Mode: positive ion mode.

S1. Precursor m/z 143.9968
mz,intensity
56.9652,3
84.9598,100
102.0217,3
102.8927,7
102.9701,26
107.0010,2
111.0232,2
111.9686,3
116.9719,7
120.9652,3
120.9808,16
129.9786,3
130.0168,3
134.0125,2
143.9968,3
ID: Likely inorganic or metal-containing ion. Observed at 0.3 min.

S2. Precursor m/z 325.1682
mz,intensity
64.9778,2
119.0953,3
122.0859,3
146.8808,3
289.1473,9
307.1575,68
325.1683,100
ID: Mass differences fit H2O to 307.1575, 2 H2O to 289.1473. Candidate ion formulas, none certain: C14H29O6S+ 0.35. Observed at 4.5 min.

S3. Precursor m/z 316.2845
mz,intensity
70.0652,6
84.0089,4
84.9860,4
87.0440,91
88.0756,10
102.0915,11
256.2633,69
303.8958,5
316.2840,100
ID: [M+H]+ of C18H37NO3; a weak lead is 2-[dodecyl(2-hydroxyethyl)amino]ethyl acetate, CCCCCCCCCCCCN(CCO)CCOC(C)=O or something close to it. Observed at 5.4 min.
Structure candidates for C18H37NO3 [M+H]+, most likely first: 2-[dodecyl(2-hydroxyethyl)amino]ethyl acetate, CCCCCCCCCCCCN(CCO)CCOC(C)=O (0.35); none of these (0.65)
Peak formulas, by exact mass: m/z 70.0652 C4H8N+; m/z 87.0440 C4H7O2+; m/z 88.0756 C4H10NO+; m/z 102.0915 C5H12NO+; m/z 256.2633 C16H34NO+ (C2H4O2 lost); m/z 316.2840 C18H38NO3+ (precursor)

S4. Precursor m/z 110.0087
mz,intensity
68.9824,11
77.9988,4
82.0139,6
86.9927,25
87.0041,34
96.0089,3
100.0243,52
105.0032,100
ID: Probably not a sample metabolite as such: magnesium adduct ion, MgC3H4NO2+. Observed at 0.3 min.

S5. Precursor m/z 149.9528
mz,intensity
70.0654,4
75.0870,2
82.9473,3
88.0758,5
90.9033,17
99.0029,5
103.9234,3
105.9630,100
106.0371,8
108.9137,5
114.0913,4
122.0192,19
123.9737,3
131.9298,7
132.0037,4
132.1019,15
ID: Likely inorganic or metal-containing ion. This scan alone may not settle the call. Observed at 0.3 min.

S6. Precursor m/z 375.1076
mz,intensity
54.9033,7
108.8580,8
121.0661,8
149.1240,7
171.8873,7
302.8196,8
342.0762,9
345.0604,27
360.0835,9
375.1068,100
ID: Ion C19H19O8+, likely [M+H]+ of C19H18O8; structure open. Observed at 4.8 min.

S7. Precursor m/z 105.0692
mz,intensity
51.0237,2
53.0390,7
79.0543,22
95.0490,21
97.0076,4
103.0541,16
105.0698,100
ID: The ion is C8H9+. Observed at 4.4 min.

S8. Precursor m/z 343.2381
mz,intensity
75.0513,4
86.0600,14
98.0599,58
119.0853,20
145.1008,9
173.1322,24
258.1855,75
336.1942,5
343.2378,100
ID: Candidate ion formulas, none certain: C21H31N2O2+ 0.90. If right, neutral C21H30N2O2, [M+H]+. Assuming C21H31N2O2+: peaks explained: 258.1855 C17H24NO+, 173.1322 C13H17+, 145.1008 C11H13+, 119.0853 C9H11+, 98.0599 C5H8NO+, 86.0600 C4H8NO+. Observed at 4.9 min.

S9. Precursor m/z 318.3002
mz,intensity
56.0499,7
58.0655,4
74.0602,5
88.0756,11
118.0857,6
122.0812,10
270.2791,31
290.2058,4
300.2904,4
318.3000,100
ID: [M+H]+ of C18H39NO3; a weak lead is N,N-bis(2-hydroxyethyl)tetradecan-1-amine oxide, CCCCCCCCCCCCCC[N+]([O-])(CCO)CCO or something close to it. Observed at 5.8 min.
Structure candidates for C18H39NO3 [M+H]+, most likely first: N,N-bis(2-hydroxyethyl)tetradecan-1-amine oxide, CCCCCCCCCCCCCC[N+]([O-])(CCO)CCO (0.68); none of these (0.32)
Peak formulas, by exact mass: m/z 56.0499 C3H6N+; m/z 58.0655 C3H8N+; m/z 74.0602 C3H8NO+; m/z 88.0756 C4H10NO+; m/z 118.0857 C5H12NO2+; m/z 122.0812 C4H12NO3+ (C14H28 lost); m/z 270.2791 C17H36NO+ (CH4O2 lost); m/z 300.2904 C18H38NO2+ (H2O lost); m/z 318.3000 C18H40NO3+ (precursor)

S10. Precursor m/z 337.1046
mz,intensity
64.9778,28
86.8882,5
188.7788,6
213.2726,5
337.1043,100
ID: Best ion formula, uncertain: C18H18NaO5+. This scan alone may not settle the call. Observed at 6.0 min.

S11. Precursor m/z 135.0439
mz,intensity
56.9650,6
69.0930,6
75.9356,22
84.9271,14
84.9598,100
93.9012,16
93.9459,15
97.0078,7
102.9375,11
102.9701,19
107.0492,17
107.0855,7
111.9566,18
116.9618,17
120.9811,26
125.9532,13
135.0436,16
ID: Best ion formula, uncertain: C8H7O2+. Much of the strong signal is not assigned to this ion. Observed at 0.3 min.

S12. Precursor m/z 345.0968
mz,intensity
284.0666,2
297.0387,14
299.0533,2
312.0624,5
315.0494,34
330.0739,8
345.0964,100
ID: [M+H]+ of C18H16O7; a weak lead is Tenaxin I, COc1c(OC)c(O)c2c(=O)cc(-c3ccccc3O)oc2c1OC or something close to it. Class: Flavonoids. Observed at 5.0 min.
Structure candidates for C18H16O7 [M+H]+, most likely first: Xanthomicrol, COc1c(OC)c(O)c2c(=O)cc(-c3ccc(O)cc3)oc2c1OC (0.30); Tenaxin I, COc1c(OC)c(O)c2c(=O)cc(-c3ccccc3O)oc2c1OC (0.18); none of these (0.52)
Peak formulas, by exact mass: m/z 297.0387 C16H9O6+ (C2H8O lost); m/z 312.0624 C17H12O6+•; m/z 315.0494 C16H11O7+ (C2H6 lost); m/z 330.0739 C17H14O7+•; m/z 345.0964 C18H17O7+ (precursor)

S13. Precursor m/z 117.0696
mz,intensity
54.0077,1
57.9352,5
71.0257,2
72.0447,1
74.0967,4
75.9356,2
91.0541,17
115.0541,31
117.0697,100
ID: The ion is C9H9+. Observed at 5.6 min.

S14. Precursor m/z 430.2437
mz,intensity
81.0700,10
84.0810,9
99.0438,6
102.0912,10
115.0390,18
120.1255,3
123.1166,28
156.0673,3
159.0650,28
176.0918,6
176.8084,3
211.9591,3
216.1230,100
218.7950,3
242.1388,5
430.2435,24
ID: Likely COC(=O)CCC(=O)OCCN1C(C)(C)CC(OC(=O)CCC(=O)OC)CC1(C)C (C21H35NO8, [M+H]+). Observed at 3.1 min.
Structure candidates for C21H35NO8 [M+H]+, most likely first: COC(=O)CCC(=O)OCCN1C(C)(C)CC(OC(=O)CCC(=O)OC)CC1(C)C (0.77); none of these (0.23)
Peak formulas, by exact mass: m/z 81.0700 C6H9+; m/z 84.0810 C5H10N+ tetrahydropyridinium (piperidine type); m/z 99.0438 C5H7O2+; m/z 102.0912 C5H12NO+; m/z 115.0390 C5H7O3+ from *C(=O)CCC(=O)OC; m/z 123.1166 C9H15+; m/z 159.0650 C7H11O4+ from *CCOC(=O)CCC(=O)OC; m/z 176.0918 C7H14NO4+; m/z 216.1230 C10H18NO4+; m/z 242.1388 C12H20NO4+ (C9H16O4 lost); m/z 430.2435 C21H36NO8+ (precursor)

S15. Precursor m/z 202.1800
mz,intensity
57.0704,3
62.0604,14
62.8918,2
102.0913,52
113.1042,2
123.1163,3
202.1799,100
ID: Likely 4-Hydroxy-1-(2-hydroxyethyl)-2,2,6,6-tetramethylpiperidine, CC1(C)CC(O)CC(C)(C)N1CCO (C11H23NO2, [M+H]+). Class: Piperidines. Observed at 0.3 min.
Structure candidates for C11H23NO2 [M+H]+, most likely first: 4-Hydroxy-1-(2-hydroxyethyl)-2,2,6,6-tetramethylpiperidine, CC1(C)CC(O)CC(C)(C)N1CCO (0.78); 1-(2-hydroxyethyl)-2,2,5,6-tetramethylpiperidin-4-ol, CC1C(O)CC(C)(C)N(CCO)C1C (0.04); 1-(2-hydroxyethyl)-2,2,5,5-tetramethylpiperidin-4-ol, CC1(C)CN(CCO)C(C)(C)CC1O (0.04); none of these (0.14)
Peak formulas, by exact mass: m/z 57.0704 C4H9+ (C7H15NO2 lost); m/z 62.0604 C2H8NO+ (C9H16O lost); m/z 102.0913 C5H12NO+ (C6H12O lost); m/z 123.1163 C9H15+ (C2H9NO2 lost); m/z 202.1799 C11H24NO2+ (precursor)

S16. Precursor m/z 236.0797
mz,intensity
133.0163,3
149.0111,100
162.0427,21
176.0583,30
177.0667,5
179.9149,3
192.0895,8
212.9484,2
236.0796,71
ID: Best ion formula, uncertain: C9H15KN3O2+. Another ion of the same compound would help confirm this. Observed at 0.3 min.
Peak formulas, by exact mass: m/z 149.0111 C5H6KN2O+ (C4H9NO lost); m/z 162.0427 C6H9KN3+ (C3H6O2 lost); m/z 176.0583 C7H11KN3+ (C2H4O2 lost); m/z 192.0895 C8H15KN3+ (CO2 lost); m/z 236.0796 C9H15KN3O2+ (precursor)

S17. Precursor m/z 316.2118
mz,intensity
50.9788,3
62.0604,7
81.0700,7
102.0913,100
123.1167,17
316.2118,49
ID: Ion C16H30NO5+, likely [M+H]+ of C16H29NO5; structure open. Observed at 2.0 min.
Peak formulas, by exact mass: m/z 62.0604 C2H8NO+; m/z 81.0700 C6H9+; m/z 102.0913 C5H12NO+; m/z 123.1167 C9H15+ (C7H15NO5 lost); m/z 316.2118 C16H30NO5+ (precursor)

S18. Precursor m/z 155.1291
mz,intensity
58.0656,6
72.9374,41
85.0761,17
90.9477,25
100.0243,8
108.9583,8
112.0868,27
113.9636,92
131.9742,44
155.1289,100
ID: The ion is C7H15N4+. Another ion of the same compound would help confirm this. Much of the strong signal is not assigned to this ion. Observed at 0.3 min.

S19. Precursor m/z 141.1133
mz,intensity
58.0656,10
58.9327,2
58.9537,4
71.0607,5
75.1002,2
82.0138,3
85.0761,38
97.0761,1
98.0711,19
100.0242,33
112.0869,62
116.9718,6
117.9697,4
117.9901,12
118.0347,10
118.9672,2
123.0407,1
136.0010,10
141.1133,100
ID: Tentatively Methenamine, C1N2CN3CN1CN(C2)C3 (C6H12N4, [M+H]+). Observed at 0.3 min.
Structure candidates for C6H12N4 [M+H]+, most likely first: Methenamine, C1N2CN3CN1CN(C2)C3 (0.59); 1,3,5,7-tetrazatricyclo[5.1.1.13,5]decane, C1N2CN1CN1CN(C1)C2 (0.19); none of these (0.22)
Peak formulas, by exact mass: m/z 58.0656 C3H8N+ (C3H5N3 lost); m/z 71.0607 C3H7N2+ (C3H6N2 lost); m/z 85.0761 C4H9N2+ (C2H4N2 lost); m/z 98.0711 C4H8N3+ (C2H5N lost); m/z 112.0869 C5H10N3+ (CH3N lost); m/z 141.1133 C6H13N4+ (precursor)

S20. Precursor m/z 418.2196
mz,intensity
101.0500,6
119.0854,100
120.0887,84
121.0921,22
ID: Best ion formula, uncertain: C21H33NNaO6+. Another ion of the same compound would help confirm this. Much of the strong signal is not assigned to this ion. Observed at 5.6 min.

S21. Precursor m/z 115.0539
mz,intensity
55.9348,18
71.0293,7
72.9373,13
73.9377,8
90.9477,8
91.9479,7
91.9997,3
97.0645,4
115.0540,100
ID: Likely inorganic or metal-containing ion. This scan alone may not settle the call. Observed at 4.4 min.

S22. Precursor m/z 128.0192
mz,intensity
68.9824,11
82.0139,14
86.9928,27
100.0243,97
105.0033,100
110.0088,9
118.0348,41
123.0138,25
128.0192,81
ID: Probably not a sample metabolite as such: magnesium adduct ion, MgC3H6NO3+. Observed at 0.2 min.

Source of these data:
Source given for the study: environmental samples
MS platform: Q Exactive
Study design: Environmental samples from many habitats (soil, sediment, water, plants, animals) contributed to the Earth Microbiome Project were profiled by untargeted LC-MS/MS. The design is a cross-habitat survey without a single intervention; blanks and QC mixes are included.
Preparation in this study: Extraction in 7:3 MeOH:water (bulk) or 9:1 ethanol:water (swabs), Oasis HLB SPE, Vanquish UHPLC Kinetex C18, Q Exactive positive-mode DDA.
Material: soil
Method: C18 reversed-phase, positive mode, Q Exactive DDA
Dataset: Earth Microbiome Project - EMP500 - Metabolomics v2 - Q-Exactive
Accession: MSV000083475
